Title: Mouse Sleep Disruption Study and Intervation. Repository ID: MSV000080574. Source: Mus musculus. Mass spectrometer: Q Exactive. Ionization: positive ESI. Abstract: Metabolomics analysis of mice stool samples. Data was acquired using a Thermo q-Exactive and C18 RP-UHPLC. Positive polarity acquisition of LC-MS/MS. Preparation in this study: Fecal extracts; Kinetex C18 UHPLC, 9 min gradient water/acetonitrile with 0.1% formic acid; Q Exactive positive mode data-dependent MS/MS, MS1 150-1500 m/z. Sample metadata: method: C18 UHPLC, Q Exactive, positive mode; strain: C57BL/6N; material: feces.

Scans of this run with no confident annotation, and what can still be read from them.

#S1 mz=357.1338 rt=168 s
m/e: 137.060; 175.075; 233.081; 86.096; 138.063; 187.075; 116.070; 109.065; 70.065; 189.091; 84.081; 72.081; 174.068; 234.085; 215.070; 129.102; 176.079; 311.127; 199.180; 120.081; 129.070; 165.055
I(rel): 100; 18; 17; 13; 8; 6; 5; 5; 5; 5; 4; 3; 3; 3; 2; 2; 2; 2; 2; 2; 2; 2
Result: By mass alone: 116.070 C5H10NO2+, 86.096 C5H12N+. No formula scored well. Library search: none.

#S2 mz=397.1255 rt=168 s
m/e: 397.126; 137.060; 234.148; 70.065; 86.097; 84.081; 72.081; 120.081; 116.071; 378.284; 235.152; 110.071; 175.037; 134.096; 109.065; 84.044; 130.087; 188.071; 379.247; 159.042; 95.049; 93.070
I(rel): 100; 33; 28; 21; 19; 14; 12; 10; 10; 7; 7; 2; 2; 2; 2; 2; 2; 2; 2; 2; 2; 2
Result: By mass alone: 134.096 C9H12N+, 116.071 C5H10NO2+, 86.097 C5H12N+, 84.081 C5H10N+, 84.044 C4H6NO+, 72.081 C4H10N+, 70.065 C4H8N+. Often a marker: 86.097 (leucine or isoleucine immonium), 84.081 (lysine or pipecolate immonium), 70.065 (proline immonium); isomers are possible. No formula scored well. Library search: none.

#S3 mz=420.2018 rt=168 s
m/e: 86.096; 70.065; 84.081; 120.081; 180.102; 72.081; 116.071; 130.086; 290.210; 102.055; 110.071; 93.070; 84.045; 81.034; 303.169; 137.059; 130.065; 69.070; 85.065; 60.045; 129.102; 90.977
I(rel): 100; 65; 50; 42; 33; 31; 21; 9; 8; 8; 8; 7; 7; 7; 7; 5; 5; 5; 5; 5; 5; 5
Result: Tentative formulas, best first: C22H30NO7+ 0.52. Assuming C22H30NO7+: assigned ions: 290.210 C18H28NO2+, 180.102 C10H14NO2+, 137.059 C8H9O2+, 93.070 C7H9+, 85.065 C5H9O+, 81.034 C5H5O+, 69.070 C5H9+. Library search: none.

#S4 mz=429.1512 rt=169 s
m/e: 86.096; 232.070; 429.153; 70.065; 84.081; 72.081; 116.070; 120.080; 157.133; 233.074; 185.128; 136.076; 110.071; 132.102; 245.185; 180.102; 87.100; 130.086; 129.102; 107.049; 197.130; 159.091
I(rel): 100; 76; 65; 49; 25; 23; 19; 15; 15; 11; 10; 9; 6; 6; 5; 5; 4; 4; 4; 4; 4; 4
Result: By mass alone: 116.070 C5H10NO2+, 86.096 C5H12N+, 84.081 C5H10N+, 72.081 C4H10N+, 70.065 C4H8N+. Often a marker: 86.096 (leucine or isoleucine immonium), 84.081 (lysine or pipecolate immonium), 70.065 (proline immonium); isomers are possible. Tentative formulas, best first: C18H25N2O10+ 0.12. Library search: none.

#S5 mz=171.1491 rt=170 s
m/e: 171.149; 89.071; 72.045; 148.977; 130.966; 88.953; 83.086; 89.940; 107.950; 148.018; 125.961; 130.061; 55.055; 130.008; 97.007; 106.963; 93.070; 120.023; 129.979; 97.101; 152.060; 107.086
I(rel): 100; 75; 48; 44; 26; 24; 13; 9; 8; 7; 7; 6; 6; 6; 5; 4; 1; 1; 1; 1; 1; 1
annotation: C9H19N2O+ precursor; C3H9N2O+ loss of C6H10; C3H6NO+ loss of C6H13N; -; -; -; C6H11+ loss of C3H8N2O; -; -; -; -; -; C4H7+ loss of C5H12N2O; -; -; -; -; -; -; -; -; -
Result: [M+H]+ of C9H18N2O; best candidate, uncertain: 3-Cyclohexyl-1,1-dimethylurea, CN(C)C(=O)NC1CCCCC1. (p = 0.59).
Ranked candidates for C9H18N2O [M+H]+: 3-Cyclohexyl-1,1-dimethylurea, CN(C)C(=O)NC1CCCCC1 (59%) | none of these (41%)

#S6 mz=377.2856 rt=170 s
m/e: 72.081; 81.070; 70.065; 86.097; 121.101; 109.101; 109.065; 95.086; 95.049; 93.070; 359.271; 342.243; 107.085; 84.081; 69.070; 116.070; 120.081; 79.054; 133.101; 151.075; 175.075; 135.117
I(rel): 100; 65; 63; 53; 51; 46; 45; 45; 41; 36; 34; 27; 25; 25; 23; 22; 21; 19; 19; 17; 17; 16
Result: By mass alone: 135.117 C10H15+, 133.101 C10H13+, 121.101 C9H13+, 116.070 C5H10NO2+, 109.101 C8H13+, 107.085 C8H11+, 95.086 C7H11+, 93.070 C7H9+, 86.097 C5H12N+, 84.081 C5H10N+, 81.070 C6H9+, 79.054 C6H7+, 72.081 C4H10N+, 70.065 C4H8N+, 69.070 C5H9+. Often a marker: 86.097 (leucine or isoleucine immonium), 84.081 (lysine or pipecolate immonium), 70.065 (proline immonium); isomers are possible. No formula scored well. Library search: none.

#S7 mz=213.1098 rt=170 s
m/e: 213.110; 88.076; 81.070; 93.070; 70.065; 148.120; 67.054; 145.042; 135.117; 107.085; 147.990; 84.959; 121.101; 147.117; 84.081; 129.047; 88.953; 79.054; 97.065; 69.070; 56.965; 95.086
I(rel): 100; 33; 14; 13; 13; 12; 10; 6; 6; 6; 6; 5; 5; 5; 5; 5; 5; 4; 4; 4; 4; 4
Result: By mass alone: 121.101 C9H13+, 88.076 C4H10NO+, 84.081 C5H10N+, 70.065 C4H8N+, 69.070 C5H9+. Often a marker: 70.065 (proline immonium); isomers are possible. No formula scored well. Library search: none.

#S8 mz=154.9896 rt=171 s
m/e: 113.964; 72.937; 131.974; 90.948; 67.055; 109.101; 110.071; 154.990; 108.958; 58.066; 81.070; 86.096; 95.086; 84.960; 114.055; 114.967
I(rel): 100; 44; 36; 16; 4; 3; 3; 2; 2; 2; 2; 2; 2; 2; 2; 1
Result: Reads as inorganic or metal-containing ion. (p = 0.80)

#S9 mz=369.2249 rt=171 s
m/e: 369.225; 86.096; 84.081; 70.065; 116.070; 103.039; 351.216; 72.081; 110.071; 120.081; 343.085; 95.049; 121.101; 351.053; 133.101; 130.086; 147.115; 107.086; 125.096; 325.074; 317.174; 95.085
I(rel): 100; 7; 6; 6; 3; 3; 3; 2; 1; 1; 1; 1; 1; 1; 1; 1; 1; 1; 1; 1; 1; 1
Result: Losses from the precursor: H2O to 351.216. By mass alone: 133.101 C10H13+, 121.101 C9H13+, 116.070 C5H10NO2+, 107.086 C8H11+, 103.039 C4H7O3+, 95.085 C7H11+, 86.096 C5H12N+, 84.081 C5H10N+, 72.081 C4H10N+, 70.065 C4H8N+. Often a marker: 86.096 (leucine or isoleucine immonium), 84.081 (lysine or pipecolate immonium), 70.065 (proline immonium); isomers are possible. No formula scored well. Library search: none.

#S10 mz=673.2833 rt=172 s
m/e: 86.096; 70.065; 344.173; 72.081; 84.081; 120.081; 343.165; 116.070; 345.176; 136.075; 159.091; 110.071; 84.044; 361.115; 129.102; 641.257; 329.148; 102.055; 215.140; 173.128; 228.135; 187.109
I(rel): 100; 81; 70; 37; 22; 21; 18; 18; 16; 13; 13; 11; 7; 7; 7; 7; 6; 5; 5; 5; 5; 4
annotation: C5H12N+; C4H8N+; C20H23N3NaO+; C4H10N+; C5H10N+; -; -; C5H10NO2+; -; C8H10NO+; C10H11N2+; C5H8N3+; C4H6NO+; -; C6H13N2O+; C33H38N4NaO8+ loss of CH4O; -; C4H8NO2+; -; C8H17N2O2+; -; -
Result: Best ion formula, uncertain: C34H42N4NaO9+. A better scan would help confirm this. (p = 0.72)

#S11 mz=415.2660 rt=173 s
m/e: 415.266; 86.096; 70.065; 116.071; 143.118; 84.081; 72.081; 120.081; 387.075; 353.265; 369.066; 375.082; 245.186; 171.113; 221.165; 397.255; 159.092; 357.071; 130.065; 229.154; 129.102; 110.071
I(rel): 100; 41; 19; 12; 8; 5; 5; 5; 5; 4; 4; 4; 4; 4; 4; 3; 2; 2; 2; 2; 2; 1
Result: By mass alone: 116.071 C5H10NO2+, 86.096 C5H12N+, 84.081 C5H10N+, 72.081 C4H10N+, 70.065 C4H8N+. Often a marker: 86.096 (leucine or isoleucine immonium), 70.065 (proline immonium); isomers are possible. No formula scored well. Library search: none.

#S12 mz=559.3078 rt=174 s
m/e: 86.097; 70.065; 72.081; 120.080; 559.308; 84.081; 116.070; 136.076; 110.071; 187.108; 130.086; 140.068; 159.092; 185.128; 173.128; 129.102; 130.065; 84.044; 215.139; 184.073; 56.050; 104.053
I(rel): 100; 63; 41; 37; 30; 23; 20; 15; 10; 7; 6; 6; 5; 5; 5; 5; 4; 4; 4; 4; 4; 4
annotation: C5H12N+; C4H8N+; C4H10N+; -; C24H43N6O9+ precursor; C5H10N+; C5H10NO2+; C8H10NO+; C5H8N3+; C8H15N2O3+; C6H12NO2+; -; C10H11N2+; C9H17N2O2+; C8H17N2O2+; C6H13N2O+; C9H8N+; C4H6NO+; C10H19N2O3+; -; C3H6N+; -
Result: Best ion formula, uncertain: C24H43N6O9+. The call may need more than this one scan. (p = 0.52)

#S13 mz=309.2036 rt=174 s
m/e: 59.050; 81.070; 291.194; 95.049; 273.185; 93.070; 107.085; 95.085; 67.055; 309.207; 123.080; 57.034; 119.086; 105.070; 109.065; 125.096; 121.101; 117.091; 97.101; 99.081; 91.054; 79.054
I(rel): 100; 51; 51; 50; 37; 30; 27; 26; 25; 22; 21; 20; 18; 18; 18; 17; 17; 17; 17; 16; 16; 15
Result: Losses from the precursor: H2O to 291.194. By mass alone: 107.085 C8H11+, 105.070 C8H9+, 97.101 C7H13+, 95.085 C7H11+, 93.070 C7H9+, 91.054 C7H7+, 81.070 C6H9+, 79.054 C6H7+, 67.055 C5H7+, 59.050 C3H7O+, 57.034 C3H5O+. Often a marker: 91.054 (benzyl or tropylium); isomers are possible. No formula scored well. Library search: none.

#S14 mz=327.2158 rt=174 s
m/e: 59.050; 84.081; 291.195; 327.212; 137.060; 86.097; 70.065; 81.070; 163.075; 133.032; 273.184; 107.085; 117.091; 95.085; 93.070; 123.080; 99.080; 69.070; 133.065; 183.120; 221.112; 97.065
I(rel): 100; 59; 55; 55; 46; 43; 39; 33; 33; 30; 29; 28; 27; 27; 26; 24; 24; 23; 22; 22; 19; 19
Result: Losses from the precursor: 2 H2O to 291.195, 3 H2O to 273.184. By mass alone: 107.085 C8H11+, 95.085 C7H11+, 93.070 C7H9+, 86.097 C5H12N+, 84.081 C5H10N+, 81.070 C6H9+, 70.065 C4H8N+, 69.070 C5H9+, 59.050 C3H7O+. Often a marker: 86.097 (leucine or isoleucine immonium), 84.081 (lysine or pipecolate immonium), 70.065 (proline immonium); isomers are possible. No formula scored well. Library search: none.

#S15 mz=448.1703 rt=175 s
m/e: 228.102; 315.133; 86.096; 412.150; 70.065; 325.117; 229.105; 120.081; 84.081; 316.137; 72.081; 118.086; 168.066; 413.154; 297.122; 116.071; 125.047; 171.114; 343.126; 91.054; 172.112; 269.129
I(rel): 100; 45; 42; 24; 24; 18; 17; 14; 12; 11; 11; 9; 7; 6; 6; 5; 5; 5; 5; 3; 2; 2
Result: Losses from the precursor: 2 H2O to 412.150. By mass alone: 118.086 C5H12NO2+, 116.071 C5H10NO2+, 86.096 C5H12N+, 84.081 C5H10N+, 72.081 C4H10N+, 70.065 C4H8N+. Often a marker: 86.096 (leucine or isoleucine immonium), 70.065 (proline immonium); isomers are possible. Tentative formulas, best first: C21H26N3O8+ 0.31. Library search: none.

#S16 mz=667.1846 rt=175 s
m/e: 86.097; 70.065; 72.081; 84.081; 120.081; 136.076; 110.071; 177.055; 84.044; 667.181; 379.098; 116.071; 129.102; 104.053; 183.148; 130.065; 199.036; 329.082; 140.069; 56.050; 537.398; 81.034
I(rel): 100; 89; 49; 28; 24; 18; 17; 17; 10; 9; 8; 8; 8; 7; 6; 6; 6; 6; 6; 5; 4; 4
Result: By mass alone: 130.065 C9H8N+, 116.071 C5H10NO2+, 86.097 C5H12N+, 84.081 C5H10N+, 84.044 C4H6NO+, 72.081 C4H10N+, 70.065 C4H8N+. Often a marker: 86.097 (leucine or isoleucine immonium), 84.081 (lysine or pipecolate immonium), 70.065 (proline immonium); isomers are possible. Tentative formulas, best first: C22H39N2O19S+ 0.24. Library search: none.

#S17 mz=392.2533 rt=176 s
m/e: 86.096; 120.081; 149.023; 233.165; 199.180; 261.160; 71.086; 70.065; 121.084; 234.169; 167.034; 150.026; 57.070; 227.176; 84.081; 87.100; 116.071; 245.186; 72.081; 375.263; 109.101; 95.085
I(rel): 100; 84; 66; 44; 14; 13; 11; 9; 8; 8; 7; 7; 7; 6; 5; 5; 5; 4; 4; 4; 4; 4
annotation: C5H12N+; -; C8H5O3+; C14H21N2O+ loss of C7H13NO3; C11H23N2O+ loss of C10H11NO3; C15H21N2O2+ loss of C6H13NO2; C5H11+; C4H8N+; -; -; C8H7O4+; -; C4H9+; C12H23N2O2+ loss of C9H11NO2; C5H10N+; -; C5H10NO2+; C12H25N2O3+ loss of C9H9NO; C4H10N+; -; C8H13+; -
Result: Tentatively Leu-Phe-Ile, CCC(C)C(NC(=O)C(Cc1ccccc1)NC(=O)C(N)CC(C)C)C(=O)O or a related isomer (C21H33N3O4, [M+H]+). (p = 0.53).
Ranked candidates for C21H33N3O4 [M+H]+: Ile-Phe-Ile, CCC(C)C(N)C(=O)NC(Cc1ccccc1)C(=O)NC(C(=O)O)C(C)CC (9%) | Leu-Phe-Ile, CCC(C)C(NC(=O)C(Cc1ccccc1)NC(=O)C(N)CC(C)C)C(=O)O (7%) | Leu-Phe-Leu, CC(C)CC(N)C(=O)NC(Cc1ccccc1)C(=O)NC(CC(C)C)C(=O)O (5%) | Ile-Phe-Leu, CCC(C)C(N)C(=O)NC(Cc1ccccc1)C(=O)NC(CC(C)C)C(=O)O (3%) | none of these (76%)

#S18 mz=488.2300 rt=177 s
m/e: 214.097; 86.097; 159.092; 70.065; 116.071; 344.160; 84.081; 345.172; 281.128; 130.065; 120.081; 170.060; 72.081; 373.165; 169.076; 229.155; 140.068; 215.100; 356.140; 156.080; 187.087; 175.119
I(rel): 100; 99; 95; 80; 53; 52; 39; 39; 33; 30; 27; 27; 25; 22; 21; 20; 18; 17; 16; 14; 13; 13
annotation: C12H12N3O+; C5H12N+; C10H11N2+; C4H8N+; C5H10NO2+; C18H22N3O4+ loss of C9H8N2; C5H10N+; -; C17H17N2O2+; C9H8N+; -; C11H8NO+; C4H10N+; C22H21N4O2+ loss of C5H9NO2; C11H9N2+; C11H21N2O3+; C5H8N4O+•; -; C22H18N3O2+ loss of C5H12N2O2; C11H10N+; C11H11N2O+; C6H15N4O2+
Result: Likely NC(Cc1c[nH]c2ccccc12)C(=O)NC(Cc1c[nH]c2ccccc12)C(=O)N1CCCC1C(=O)O or a close isomer (C27H29N5O4, [M+H]+). (p = 0.72).
Ranked candidates for C27H29N5O4 [M+H]+: NC(Cc1c[nH]c2ccccc12)C(=O)NC(Cc1c[nH]c2ccccc12)C(=O)N1CCCC1C(=O)O (72%) | none of these (28%)

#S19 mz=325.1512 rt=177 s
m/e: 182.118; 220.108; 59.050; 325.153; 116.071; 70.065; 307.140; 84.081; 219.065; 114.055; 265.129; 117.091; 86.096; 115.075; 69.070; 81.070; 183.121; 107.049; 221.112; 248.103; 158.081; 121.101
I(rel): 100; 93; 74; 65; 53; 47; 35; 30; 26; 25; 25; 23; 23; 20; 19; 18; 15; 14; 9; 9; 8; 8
annotation: C10H16NO2+ loss of C7H6NNaO; C14H15NNa+ loss of C3H7NO3; C3H7O+; C17H22N2NaO3+ precursor; C5H10NO2+; C4H8N+; C17H20N2NaO2+ loss of H2O; C5H10N+; -; C5H8NO2+; C15H18N2NaO+ loss of C2H4O2; C6H13O2+; C5H12N+; C6H11O2+; C5H9+; C6H9+; -; C7H7O+; -; C15H15NNaO+ loss of C2H7NO2; C7H12NO3+ loss of C10H10NNa; C9H13+
Result: Best ion formula, uncertain: C17H22N2NaO3+. This ion alone may not settle the call. (p = 0.50)

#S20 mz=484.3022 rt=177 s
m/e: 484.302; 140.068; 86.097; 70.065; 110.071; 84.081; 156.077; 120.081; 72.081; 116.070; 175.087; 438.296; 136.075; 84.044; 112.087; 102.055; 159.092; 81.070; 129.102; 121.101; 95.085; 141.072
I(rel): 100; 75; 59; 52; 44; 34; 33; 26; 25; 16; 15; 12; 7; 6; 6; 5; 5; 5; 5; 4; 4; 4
annotation: C24H42N3O7+ precursor; -; C5H12N+; C4H8N+; C5H8N3+; C5H10N+; C6H10N3O2+; -; C4H10N+; C5H10NO2+; C10H11N2O+; C23H40N3O5+ loss of CH2O2; C8H10NO+; C4H6NO+; C5H10N3+; C4H8NO2+; C10H11N2+; C6H9+; C6H13N2O+; C9H13+; C7H11+; -
Result: C24H42N3O7+; most likely C24H41N3O7 as [M+H]+. No structure assigned. A better scan would help confirm this. (p = 0.71)

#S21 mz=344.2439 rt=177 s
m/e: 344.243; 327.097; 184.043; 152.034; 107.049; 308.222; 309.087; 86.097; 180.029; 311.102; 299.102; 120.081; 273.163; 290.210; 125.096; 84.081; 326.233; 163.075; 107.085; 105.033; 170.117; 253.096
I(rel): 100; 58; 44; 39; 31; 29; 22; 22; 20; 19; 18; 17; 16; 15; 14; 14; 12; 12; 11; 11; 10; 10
annotation: C18H34NO5+ precursor; -; -; C7H6NO3+ loss of C11H28O2; C7H7O+; C18H30NO3+ loss of 2 H2O; -; C5H12N+; -; -; -; -; -; C18H28NO2+ loss of 3 H2O; C8H13O+; C5H10N+; C18H32NO4+ loss of H2O; C10H11O2+ loss of C8H23NO3; C8H11+; C7H5O+; C9H16NO2+ loss of C9H18O3; -
Result: Best ion formula, uncertain: C18H34NO5+. A better scan would help confirm this. (p = 0.88)

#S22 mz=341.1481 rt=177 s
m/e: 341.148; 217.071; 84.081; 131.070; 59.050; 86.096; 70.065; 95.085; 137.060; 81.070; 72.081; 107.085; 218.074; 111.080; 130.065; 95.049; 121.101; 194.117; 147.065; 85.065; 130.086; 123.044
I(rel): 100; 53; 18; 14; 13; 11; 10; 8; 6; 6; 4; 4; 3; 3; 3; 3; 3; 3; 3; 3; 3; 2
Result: By mass alone: 130.065 C9H8N+, 121.101 C9H13+, 107.085 C8H11+, 95.085 C7H11+, 86.096 C5H12N+, 84.081 C5H10N+, 81.070 C6H9+, 72.081 C4H10N+, 70.065 C4H8N+, 59.050 C3H7O+. Often a marker: 86.096 (leucine or isoleucine immonium), 84.081 (lysine or pipecolate immonium), 70.065 (proline immonium); isomers are possible. No formula scored well. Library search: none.
